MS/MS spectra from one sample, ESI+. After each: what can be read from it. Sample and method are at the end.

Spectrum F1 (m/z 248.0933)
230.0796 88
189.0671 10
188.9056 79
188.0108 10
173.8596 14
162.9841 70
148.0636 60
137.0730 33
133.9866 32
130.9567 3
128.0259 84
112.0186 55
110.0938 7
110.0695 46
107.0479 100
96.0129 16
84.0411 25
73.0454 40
Ranked ion formulas (unconfirmed): C13H14NO4+ 0.75. Top candidate: [M+H]+ of C13H13NO4. If C13H14NO4+: fragments: 230.0796 C13H12NO3+, 107.0479 C7H7O+. Observed at 283 s.

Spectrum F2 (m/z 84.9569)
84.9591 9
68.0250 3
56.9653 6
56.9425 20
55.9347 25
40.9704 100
Likely inorganic or metal-containing ion. Observed at 283 s.

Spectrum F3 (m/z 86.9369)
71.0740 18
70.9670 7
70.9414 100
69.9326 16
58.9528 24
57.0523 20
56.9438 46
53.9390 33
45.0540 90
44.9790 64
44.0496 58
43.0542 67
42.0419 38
No confident match or formula. Observed at 284 s.

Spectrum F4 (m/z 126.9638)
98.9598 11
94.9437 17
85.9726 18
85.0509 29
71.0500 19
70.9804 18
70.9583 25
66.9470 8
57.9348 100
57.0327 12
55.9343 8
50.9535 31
Not annotated. Observed at 285 s.

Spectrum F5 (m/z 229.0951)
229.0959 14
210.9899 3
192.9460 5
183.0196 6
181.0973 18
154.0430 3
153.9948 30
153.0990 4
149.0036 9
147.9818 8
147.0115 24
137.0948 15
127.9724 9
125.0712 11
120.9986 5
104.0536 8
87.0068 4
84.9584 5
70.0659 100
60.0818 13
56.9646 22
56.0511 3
By mass alone: 70.0659 C4H8N+, 60.0818 C3H10N+. Possible markers: 70.0659 (proline immonium). Observed at 285 s.

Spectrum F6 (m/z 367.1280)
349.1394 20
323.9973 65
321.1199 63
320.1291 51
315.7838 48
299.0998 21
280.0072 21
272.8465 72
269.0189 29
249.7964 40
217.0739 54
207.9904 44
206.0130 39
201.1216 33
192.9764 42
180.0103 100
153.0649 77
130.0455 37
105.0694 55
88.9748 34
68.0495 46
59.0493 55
By mass alone: 105.0694 C8H9+, 68.0495 C4H6N+, 59.0493 C3H7O+. Observed at 287 s.

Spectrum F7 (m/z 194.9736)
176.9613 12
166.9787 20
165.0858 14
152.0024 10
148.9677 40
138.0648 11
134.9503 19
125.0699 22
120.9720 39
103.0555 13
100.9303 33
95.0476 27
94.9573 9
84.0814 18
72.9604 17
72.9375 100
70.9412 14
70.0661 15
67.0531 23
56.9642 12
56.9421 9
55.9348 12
Precursor loses CO to 166.9787, CH2O2 to 148.9677, C2H2O3 to 120.9720. Observed at 288 s.

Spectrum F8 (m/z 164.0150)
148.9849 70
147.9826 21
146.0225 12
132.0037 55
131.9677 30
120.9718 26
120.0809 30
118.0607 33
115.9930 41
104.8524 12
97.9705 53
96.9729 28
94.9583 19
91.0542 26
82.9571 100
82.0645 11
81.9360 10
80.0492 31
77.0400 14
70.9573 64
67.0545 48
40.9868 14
Not annotated. Observed at 289 s.

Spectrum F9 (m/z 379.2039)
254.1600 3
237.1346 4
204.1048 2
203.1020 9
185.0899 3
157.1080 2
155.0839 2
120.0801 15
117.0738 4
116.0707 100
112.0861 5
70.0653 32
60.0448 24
By mass alone: 120.0801 C8H10N+, 116.0707 C5H10NO2+, 70.0653 C4H8N+, 60.0448 C2H6NO+. Possible markers: 70.0653 (proline immonium). Observed at 289 s.

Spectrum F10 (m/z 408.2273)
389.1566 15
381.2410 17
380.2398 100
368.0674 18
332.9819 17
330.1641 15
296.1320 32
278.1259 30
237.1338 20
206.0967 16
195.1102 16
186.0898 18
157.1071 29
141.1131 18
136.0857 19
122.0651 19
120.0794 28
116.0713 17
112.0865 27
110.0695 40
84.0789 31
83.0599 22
By mass alone: 116.0713 C5H10NO2+, 83.0599 C4H7N2+. Observed at 291 s.

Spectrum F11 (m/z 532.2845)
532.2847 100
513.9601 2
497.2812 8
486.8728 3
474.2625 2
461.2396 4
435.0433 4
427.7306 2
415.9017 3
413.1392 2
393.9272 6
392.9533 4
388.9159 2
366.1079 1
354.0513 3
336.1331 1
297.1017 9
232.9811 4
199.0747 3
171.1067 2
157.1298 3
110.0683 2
Composition C23H39N7NaO6+; not identified further. Another ion of the same compound would help confirm this. Observed at 292 s.

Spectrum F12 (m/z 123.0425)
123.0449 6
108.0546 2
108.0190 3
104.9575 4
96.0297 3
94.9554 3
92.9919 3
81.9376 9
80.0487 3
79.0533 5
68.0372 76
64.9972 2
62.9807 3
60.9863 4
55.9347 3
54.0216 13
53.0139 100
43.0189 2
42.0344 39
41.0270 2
By mass alone: 53.0139 C2HN2+, 42.0344 C2H4N+. Observed at 294 s.

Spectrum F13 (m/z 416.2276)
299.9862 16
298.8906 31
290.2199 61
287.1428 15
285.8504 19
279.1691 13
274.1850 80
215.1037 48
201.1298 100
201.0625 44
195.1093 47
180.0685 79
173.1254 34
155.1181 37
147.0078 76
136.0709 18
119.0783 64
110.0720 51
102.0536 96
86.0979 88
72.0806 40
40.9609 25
By mass alone: 102.0536 C4H8NO2+, 72.0806 C4H10N+. Observed at 295 s.

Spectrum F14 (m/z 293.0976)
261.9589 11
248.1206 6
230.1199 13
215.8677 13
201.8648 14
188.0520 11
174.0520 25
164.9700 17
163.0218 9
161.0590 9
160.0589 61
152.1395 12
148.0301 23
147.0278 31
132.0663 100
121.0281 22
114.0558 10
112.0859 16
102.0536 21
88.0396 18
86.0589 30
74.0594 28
Tentatively EDTA, O=C(O)CN(CCN(CC(=O)O)CC(=O)O)CC(=O)O (C10H16N2O8, [M+H]+). Class: Carboxylic acids and derivatives. Observed at 299 s.
Assigned peaks: 74.0594 C3H8NO+ | 86.0589 C4H8NO+ | 88.0396 C3H6NO2+ | 114.0558 C5H8NO2+ (C5H9NO6 lost) | 121.0281 C7H5O2+ (C3H12N2O6 lost) | 132.0663 C5H10NO3+ (C5H7NO5 lost) | 147.0278 C5H7O5+ (C5H10N2O3 lost)
Candidates for C10H16N2O8 [M+H]+, with the chance of each: EDTA, O=C(O)CN(CCN(CC(=O)O)CC(=O)O)CC(=O)O: 58% | O=CC(O)N(CCN(CC(=O)O)CC(=O)O)CC(=O)O: 4% | other: 38%

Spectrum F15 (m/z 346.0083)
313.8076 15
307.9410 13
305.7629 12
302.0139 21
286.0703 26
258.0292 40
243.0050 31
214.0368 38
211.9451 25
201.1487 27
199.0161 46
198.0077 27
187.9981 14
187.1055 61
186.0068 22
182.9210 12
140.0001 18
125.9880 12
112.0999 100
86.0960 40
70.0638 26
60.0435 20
By mass alone: 86.0960 C5H12N+, 60.0435 C2H6NO+. Possible markers: 86.0960 (leucine or isoleucine immonium). Observed at 299 s.

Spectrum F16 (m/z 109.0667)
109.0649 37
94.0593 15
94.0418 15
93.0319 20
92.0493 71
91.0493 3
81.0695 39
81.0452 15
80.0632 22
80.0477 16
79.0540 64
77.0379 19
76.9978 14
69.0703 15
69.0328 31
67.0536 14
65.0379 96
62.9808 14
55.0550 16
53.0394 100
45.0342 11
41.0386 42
By mass alone: 69.0703 C5H9+, 55.0550 C4H7+, 53.0394 C4H5+, 41.0386 C3H5+. Observed at 301 s.

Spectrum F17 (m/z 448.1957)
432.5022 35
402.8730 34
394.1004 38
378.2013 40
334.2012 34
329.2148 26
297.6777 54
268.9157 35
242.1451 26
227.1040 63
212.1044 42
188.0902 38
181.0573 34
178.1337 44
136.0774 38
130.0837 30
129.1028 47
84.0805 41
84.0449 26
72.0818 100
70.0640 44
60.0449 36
By mass alone: 129.1028 C6H13N2O+, 84.0805 C5H10N+, 84.0449 C4H6NO+, 72.0818 C4H10N+, 70.0640 C4H8N+, 60.0449 C2H6NO+. Possible markers: 84.0805 (lysine or pipecolate immonium), 84.0449 (glutamate or glutamine fragment), 70.0640 (proline immonium). Observed at 305 s.

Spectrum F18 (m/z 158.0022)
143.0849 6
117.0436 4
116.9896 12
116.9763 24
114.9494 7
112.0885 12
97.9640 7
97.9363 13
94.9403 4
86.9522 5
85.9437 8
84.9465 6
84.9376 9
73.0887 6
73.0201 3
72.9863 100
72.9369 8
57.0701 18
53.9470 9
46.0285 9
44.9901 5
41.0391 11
Likely inorganic or metal-containing ion. This scan alone may not settle the call. Observed at 306 s.

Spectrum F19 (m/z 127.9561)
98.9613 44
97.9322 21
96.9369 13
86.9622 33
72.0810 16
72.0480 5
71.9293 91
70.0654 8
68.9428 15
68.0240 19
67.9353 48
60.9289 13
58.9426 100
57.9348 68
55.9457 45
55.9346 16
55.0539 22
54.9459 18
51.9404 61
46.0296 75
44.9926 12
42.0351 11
Likely inorganic or metal-containing ion. This scan alone may not settle the call. Observed at 307 s.

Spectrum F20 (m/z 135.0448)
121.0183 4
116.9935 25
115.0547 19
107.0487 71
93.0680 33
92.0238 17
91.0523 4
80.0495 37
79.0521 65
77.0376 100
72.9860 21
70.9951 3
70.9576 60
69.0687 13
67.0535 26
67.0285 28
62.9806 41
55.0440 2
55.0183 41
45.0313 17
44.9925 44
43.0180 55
C8H7O2+; most likely C8H6O2 as [M+H]+. No structure assigned. Some main peaks are unassigned, so the spectrum may be mixed. Observed at 310 s.

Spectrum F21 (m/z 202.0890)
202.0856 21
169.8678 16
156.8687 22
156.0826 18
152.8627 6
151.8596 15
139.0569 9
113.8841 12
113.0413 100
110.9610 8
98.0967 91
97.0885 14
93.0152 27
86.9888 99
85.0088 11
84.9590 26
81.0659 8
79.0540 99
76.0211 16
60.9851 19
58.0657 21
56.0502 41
Ion formula probably C9H16NO2S+. Class: Carboxylic acids and derivatives. Observed at 310 s.
Assigned peaks: 56.0502 C3H6N+ (C6H10O2S lost) | 58.0657 C3H8N+ (C6H8O2S lost) | 76.0211 C2H6NS+ (C7H10O2 lost) | 79.0540 C6H7+ (C3H9NO2S lost) | 86.9888 C3H3OS+ (C6H13NO lost) | 98.0967 C6H12N+ (C3H4O2S lost) | 113.0413 C6H9S+ (C3H7NO2 lost) | 139.0569 C8H11S+ (CH5NO2 lost)
Candidates for C9H15NO2S [M+H]+, with the chance of each: 1-thia-4-azaspiro[4.5]decane-3-carboxylic acid, O=C(O)C1CSC2(CCCCC2)N1: 20% | 8-methyl-1-thia-4-azaspiro[4.4]nonane-3-carboxylic acid, CC1CCC2(C1)NC(C(=O)O)CS2: 3% | other: 77%

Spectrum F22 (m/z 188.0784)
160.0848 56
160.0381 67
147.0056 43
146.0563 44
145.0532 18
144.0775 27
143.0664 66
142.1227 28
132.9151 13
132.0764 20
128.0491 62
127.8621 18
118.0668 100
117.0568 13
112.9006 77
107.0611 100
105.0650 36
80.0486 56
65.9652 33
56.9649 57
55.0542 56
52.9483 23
By mass alone: 105.0650 C3H9N2O2+, 55.0542 C4H7+. Observed at 311 s.

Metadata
Sample origin: Homo sapiens
Instrument: 6545 Q-TOF LC/MS
Method: reversed-phase LC
Dose: 5 uL injection
Project: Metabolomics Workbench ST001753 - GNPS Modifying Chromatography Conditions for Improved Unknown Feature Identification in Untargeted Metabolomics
